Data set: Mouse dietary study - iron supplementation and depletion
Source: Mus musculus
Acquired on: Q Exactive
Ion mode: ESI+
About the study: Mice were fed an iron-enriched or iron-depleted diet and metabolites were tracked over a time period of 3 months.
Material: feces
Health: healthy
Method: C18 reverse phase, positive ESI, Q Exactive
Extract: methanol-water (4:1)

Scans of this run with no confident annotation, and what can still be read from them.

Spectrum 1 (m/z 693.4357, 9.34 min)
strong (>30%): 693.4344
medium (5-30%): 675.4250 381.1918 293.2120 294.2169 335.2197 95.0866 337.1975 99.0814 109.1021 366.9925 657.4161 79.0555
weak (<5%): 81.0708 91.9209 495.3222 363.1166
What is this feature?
Precursor loses H2O to 675.4250, 2 H2O to 657.4161. Low-mass fragments fit 109.1021 C8H13+, 99.0814 C6H11O+, 95.0866 C7H11+, 81.0708 C6H9+. Formula: undetermined. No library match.

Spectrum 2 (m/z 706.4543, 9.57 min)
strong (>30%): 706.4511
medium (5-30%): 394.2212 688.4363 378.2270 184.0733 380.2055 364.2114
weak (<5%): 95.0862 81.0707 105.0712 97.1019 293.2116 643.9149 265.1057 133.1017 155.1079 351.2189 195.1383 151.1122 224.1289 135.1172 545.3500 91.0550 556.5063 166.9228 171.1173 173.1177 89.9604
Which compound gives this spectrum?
Low-mass fragments fit 171.1173 C13H15+, 155.1079 C9H15O2+, 135.1172 C10H15+, 133.1017 C10H13+, 97.1019 C7H13+, 95.0862 C7H11+, 91.0550 C7H7+, 81.0707 C6H9+. Formula: undetermined. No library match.

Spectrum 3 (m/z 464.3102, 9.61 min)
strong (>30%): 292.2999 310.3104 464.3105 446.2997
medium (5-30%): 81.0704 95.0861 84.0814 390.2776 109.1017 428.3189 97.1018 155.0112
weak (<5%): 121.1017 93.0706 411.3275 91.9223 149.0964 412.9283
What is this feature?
Precursor loses H2O to 446.2997. Low-mass fragments fit 109.1017 C8H13+, 97.1018 C7H13+, 95.0861 C7H11+, 84.0814 C5H10N+, 81.0704 C6H9+. Formula: undetermined. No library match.
